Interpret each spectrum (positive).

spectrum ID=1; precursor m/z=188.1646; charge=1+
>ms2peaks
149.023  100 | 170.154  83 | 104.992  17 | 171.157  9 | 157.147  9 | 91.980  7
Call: Composition C10H22NO2+; not identified further. A better scan would help confirm this. Much of the strong signal is not assigned to this ion. Retention 337 s. Collision energy 30.

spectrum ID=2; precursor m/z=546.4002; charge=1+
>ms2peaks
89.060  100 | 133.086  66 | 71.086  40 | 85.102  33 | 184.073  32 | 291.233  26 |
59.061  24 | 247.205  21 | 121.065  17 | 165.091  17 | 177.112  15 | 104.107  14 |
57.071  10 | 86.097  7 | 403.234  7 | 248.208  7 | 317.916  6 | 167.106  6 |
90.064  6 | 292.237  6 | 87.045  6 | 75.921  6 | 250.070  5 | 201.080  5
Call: Low-mass fragments fit 133.086 C6H13O3+, 121.065 C8H9O+, 104.107 C5H14NO+, 89.060 C4H9O2+, 87.045 C4H7O2+, 86.097 C5H12N+, 85.102 C6H13+. Commonly read as 133.086 (polyethylene glycol unit), 89.060 (polyethylene glycol unit), though other structures fit. Retention 338 s. Collision energy 30.

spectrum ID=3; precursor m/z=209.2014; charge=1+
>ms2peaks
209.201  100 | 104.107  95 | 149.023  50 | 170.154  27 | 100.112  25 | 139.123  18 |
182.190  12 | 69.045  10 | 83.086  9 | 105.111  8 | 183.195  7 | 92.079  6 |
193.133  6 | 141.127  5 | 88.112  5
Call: Ion formula probably C13H25N2+. This spectrum alone may not be enough to confirm it. Much of the strong signal is not assigned to this ion. Retention 338 s. Collision energy 30.

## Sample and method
Organism: Homo sapiens
MS platform: Thermo Q Exactive Orbitrap
Sample: genotype: IFITM3 overexpression; strain: K562; material: cultured cells; chromatography: Reversed phase; ACQUITY UPLC HSS T3 (150 x 2.1mm,1.8um); group: K562 Oe-IFITM3
Project: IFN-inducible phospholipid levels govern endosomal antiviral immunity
